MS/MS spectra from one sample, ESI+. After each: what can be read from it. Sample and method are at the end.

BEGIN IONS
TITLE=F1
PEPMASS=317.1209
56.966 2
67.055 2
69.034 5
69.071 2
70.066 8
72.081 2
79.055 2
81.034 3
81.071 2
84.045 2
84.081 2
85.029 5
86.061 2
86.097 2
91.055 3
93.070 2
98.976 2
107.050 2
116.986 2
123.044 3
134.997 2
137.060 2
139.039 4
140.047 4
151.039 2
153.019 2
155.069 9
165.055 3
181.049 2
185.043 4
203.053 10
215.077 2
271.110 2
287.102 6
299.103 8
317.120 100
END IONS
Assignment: Neutral losses: C6H10O5 to 155.069. Small ions: 139.039 C7H7O3+, 123.044 C7H7O2+, 107.050 C7H7O+, 93.070 C7H9+, 91.055 C7H7+, 86.097 C5H12N+, 85.029 C4H5O2+, 72.081 C4H10N+. Often a marker: 91.055 (benzyl or tropylium), 86.097 (leucine or isoleucine immonium); isomers are possible. Collision energy 27.5.

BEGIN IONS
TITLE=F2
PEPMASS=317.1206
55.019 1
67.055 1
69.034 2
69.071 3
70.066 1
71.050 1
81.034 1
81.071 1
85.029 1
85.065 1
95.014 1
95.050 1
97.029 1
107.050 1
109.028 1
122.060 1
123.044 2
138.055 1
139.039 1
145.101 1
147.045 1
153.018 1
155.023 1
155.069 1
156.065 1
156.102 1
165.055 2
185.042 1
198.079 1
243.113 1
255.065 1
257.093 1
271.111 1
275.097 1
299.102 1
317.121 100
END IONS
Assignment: Neutral losses: C6H10O5 to 155.069. Small ions: 156.102 C8H14NO2+, 145.101 C11H13+, 139.039 C7H7O3+, 123.044 C7H7O2+, 109.028 C6H5O2+, 85.065 C5H9O+, 81.034 C5H5O+, 71.050 C4H7O+. Collision energy 27.5.

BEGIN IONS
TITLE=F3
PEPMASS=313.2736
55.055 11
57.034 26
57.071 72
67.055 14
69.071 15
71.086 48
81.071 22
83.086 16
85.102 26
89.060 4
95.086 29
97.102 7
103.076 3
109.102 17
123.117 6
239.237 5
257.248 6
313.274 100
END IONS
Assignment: Probably MG 16:0, C19H38O4, as [M+H-H2O]+. Collision energy 27.5.

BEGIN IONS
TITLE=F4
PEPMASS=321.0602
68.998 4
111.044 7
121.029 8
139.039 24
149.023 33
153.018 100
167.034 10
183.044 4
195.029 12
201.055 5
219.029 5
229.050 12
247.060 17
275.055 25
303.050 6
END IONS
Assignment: Neutral losses: CH2O2 to 275.055, C2H2O3 to 247.060. Tentatively Dihydromyricetin, O=C1c2c(O)cc(O)cc2OC(c2cc(O)c(O)c(O)c2)C1O (C15H12O8, [M+H]+). Class: Flavonoids. Collision energy 27.5.
Candidates for C15H12O8 [M+H]+, with the chance of each: Dihydromyricetin, O=C1c2c(O)cc(O)cc2OC(c2cc(O)c(O)c(O)c2)C1O (64%); O=C1C(O)c2c(O)cc(O)cc2OC1c1ccc(O)c(O)c1O (15%); O=C1c2c(O)cc(O)cc2OC(c2cc(O)c(O)cc2O)C1O (5%); O=C1c2c(O)cc(O)cc2OC(c2c(O)cc(O)cc2O)C1O (5%); none of these (11%)

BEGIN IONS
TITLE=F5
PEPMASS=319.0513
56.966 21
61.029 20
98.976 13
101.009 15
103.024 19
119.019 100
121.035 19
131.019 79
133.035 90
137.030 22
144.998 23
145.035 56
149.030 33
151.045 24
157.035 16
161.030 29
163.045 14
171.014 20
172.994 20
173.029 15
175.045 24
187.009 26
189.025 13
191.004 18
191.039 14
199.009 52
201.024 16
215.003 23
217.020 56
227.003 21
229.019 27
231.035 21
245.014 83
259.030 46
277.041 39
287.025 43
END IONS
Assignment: Neutral losses: CH4O to 287.025, C2H2O to 277.041, C2H4O2 to 259.030, C5H8O4 to 187.009. Collision energy 27.5.

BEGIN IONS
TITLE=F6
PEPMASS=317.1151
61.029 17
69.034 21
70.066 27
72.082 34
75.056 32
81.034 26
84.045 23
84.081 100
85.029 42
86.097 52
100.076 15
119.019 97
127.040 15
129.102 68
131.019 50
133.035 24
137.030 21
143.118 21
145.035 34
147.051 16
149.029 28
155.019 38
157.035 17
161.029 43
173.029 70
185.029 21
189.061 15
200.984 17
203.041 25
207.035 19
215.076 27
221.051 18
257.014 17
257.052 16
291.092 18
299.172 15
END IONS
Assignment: Small ions: 143.118 C7H15N2O+, 129.102 C6H13N2O+, 100.076 C5H10NO+. Collision energy 27.5.

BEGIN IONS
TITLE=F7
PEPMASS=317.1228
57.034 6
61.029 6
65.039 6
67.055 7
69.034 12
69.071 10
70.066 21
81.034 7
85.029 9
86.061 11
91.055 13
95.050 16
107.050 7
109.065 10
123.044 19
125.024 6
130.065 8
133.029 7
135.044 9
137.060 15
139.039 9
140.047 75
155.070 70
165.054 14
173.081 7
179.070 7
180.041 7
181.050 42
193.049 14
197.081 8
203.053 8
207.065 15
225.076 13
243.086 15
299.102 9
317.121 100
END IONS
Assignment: Neutral losses: C6H10O5 to 155.070, C6H12O6 to 137.060. Small ions: 155.070 C8H11O3+, 139.039 C7H7O3+, 137.060 C8H9O2+, 130.065 C9H8N+, 123.044 C7H7O2+, 109.065 C7H9O+, 86.061 C4H8NO+, 85.029 C4H5O2+. Collision energy 27.5.

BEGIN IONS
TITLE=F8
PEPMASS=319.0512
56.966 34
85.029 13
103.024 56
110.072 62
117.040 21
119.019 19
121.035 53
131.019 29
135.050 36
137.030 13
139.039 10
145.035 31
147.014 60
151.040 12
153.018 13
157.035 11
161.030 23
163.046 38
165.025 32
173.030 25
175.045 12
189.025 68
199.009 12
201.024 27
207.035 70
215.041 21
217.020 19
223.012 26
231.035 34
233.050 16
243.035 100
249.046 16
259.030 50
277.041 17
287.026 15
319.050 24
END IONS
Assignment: Neutral losses: CH4O to 287.026, C2H2O to 277.041, C2H4O2 to 259.030, C3H2O3 to 233.050. Small ions: 110.072 C5H8N3+. Often a marker: 110.072 (histidine immonium); isomers are possible. Collision energy 27.5.

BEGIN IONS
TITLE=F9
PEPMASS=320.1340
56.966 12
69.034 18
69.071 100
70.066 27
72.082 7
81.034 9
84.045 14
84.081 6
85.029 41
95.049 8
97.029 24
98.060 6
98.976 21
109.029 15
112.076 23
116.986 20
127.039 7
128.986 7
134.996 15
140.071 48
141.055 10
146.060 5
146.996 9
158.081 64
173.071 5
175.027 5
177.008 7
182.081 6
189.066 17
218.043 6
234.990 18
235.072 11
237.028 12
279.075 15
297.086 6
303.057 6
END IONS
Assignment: Neutral losses: C6H10O5 to 158.081, C6H12O6 to 140.071. Fragment formulas: 158.081 C7H12NO3+, 69.071 C5H9+. C13H22NO8+; most likely C13H21NO8 as [M+H]+. No structure assigned. Collision energy 27.5.

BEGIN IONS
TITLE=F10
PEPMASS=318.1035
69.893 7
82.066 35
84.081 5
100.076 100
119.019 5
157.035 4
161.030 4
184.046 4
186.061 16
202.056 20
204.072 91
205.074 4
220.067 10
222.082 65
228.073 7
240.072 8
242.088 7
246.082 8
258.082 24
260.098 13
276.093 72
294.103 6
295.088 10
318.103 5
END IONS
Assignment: Neutral losses: C2H2O to 276.093, C2H4O2 to 258.082, C5H8O4 to 186.061. Small ions: 100.076 C5H10NO+. Tentative formulas, best first: C13H21ClN3O2S+ 0.44; C12H21N3O3PS+ 0.13. Collision energy 27.5.

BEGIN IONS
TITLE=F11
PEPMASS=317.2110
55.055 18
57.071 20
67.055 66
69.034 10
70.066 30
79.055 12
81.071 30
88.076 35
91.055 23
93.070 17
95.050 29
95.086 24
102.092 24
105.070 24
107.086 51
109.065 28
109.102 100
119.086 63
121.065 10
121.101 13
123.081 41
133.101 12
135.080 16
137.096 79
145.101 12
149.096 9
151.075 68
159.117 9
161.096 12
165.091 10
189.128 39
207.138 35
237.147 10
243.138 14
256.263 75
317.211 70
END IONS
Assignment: Small ions: 151.075 C9H11O2+, 137.096 C9H13O+, 123.081 C8H11O+, 119.086 C9H11+, 109.102 C8H13+, 109.065 C7H9O+, 107.086 C8H11+, 88.076 C4H10NO+. Collision energy 27.5.

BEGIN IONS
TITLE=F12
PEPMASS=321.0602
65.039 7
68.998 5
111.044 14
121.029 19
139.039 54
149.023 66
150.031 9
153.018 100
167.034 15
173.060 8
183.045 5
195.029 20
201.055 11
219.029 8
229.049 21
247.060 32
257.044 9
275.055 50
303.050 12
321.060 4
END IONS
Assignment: Neutral losses: H2O to 303.050, CH2O2 to 275.055, C2H2O3 to 247.060. Tentatively Dihydromyricetin, O=C1c2c(O)cc(O)cc2OC(c2cc(O)c(O)c(O)c2)C1O (C15H12O8, [M+H]+). Class: Flavonoids. Collision energy 27.5.
Candidates for C15H12O8 [M+H]+, with the chance of each: Dihydromyricetin, O=C1c2c(O)cc(O)cc2OC(c2cc(O)c(O)c(O)c2)C1O (64%); O=C1C(O)c2c(O)cc(O)cc2OC1c1ccc(O)c(O)c1O (15%); O=C1c2c(O)cc(O)cc2OC(c2cc(O)c(O)cc2O)C1O (5%); O=C1c2c(O)cc(O)cc2OC(c2c(O)cc(O)cc2O)C1O (5%); none of these (11%)

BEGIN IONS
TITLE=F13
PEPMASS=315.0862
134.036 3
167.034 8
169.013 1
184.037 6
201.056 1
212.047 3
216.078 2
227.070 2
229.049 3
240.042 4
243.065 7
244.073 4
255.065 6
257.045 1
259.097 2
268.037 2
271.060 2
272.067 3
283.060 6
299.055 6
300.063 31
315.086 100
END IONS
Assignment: Neutral losses: CH4O to 283.060, C2H4O2 to 255.065. Fragments: 299.055 C16H11O6+, 283.060 C16H11O5+, 255.065 C15H11O4+, 243.065 C14H11O4+, 229.049 C13H9O4+, 167.034 C8H7O4+. [M+H]+ of C17H14O6; a weak lead is 3'-Hydroxy-8-O-methylretusin, COc1ccc(-c2coc3c(OC)c(O)ccc3c2=O)cc1O or something close to it. Class: Isoflavonoids. Collision energy 27.5.

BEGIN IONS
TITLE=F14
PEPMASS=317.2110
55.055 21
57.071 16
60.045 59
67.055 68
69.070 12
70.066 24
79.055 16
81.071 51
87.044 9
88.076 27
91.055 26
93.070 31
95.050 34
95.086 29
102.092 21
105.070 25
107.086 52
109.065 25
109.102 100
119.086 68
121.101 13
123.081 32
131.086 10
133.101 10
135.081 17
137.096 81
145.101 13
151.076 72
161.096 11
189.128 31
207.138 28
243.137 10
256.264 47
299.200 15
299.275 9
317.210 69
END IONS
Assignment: Neutral losses: H2O to 299.200. Small ions: 151.076 C9H11O2+, 137.096 C9H13O+, 123.081 C8H11O+, 119.086 C9H11+, 109.102 C8H13+, 109.065 C7H9O+, 107.086 C8H11+, 91.055 C7H7+. Often a marker: 91.055 (benzyl or tropylium); isomers are possible. Collision energy 27.5.

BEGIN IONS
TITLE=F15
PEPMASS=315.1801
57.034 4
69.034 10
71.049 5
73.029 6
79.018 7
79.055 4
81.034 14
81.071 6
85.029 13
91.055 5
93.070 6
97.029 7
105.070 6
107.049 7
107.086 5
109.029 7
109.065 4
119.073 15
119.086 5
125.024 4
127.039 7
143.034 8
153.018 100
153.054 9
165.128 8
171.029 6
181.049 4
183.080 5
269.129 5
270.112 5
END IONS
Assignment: C16H27O6+; most likely C16H26O6 as [M+H]+. No structure assigned. Collision energy 27.5.
Candidates for C16H26O6 [M+H]+, with the chance of each: Carveol glucoside, C=C(C)C1CC=C(C)C(OC2OC(CO)C(O)C(O)C2O)C1 (8%); Perilloside A, C=C(C)C1CC=C(COC2OC(CO)C(O)C(O)C2O)CC1 (6%); none of these (86%)

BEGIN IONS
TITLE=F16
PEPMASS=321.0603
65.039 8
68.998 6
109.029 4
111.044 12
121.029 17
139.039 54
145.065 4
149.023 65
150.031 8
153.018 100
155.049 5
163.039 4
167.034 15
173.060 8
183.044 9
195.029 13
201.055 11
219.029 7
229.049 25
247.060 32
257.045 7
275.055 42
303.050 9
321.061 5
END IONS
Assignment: Neutral losses: CH2O2 to 275.055, C2H2O3 to 247.060. Fragments: 275.055 C14H11O6+, 247.060 C13H11O5+, 229.049 C13H9O4+, 153.018 C7H5O4+, 149.023 C8H5O3+, 139.039 C7H7O3+. Tentatively Dihydromyricetin, O=C1c2c(O)cc(O)cc2OC(c2cc(O)c(O)c(O)c2)C1O (C15H12O8, [M+H]+). Class: Flavonoids. Collision energy 27.5.
Candidates for C15H12O8 [M+H]+, with the chance of each: Dihydromyricetin, O=C1c2c(O)cc(O)cc2OC(c2cc(O)c(O)c(O)c2)C1O (64%); O=C1C(O)c2c(O)cc(O)cc2OC1c1ccc(O)c(O)c1O (15%); O=C1c2c(O)cc(O)cc2OC(c2cc(O)c(O)cc2O)C1O (5%); O=C1c2c(O)cc(O)cc2OC(c2c(O)cc(O)cc2O)C1O (5%); none of these (11%)

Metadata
Species named by the depositors: Indigofera bungeana
Instrument: Q Exactive
Data set: Reference metabolome of Indigofera bungeana, several tissues, redundant spectra removed
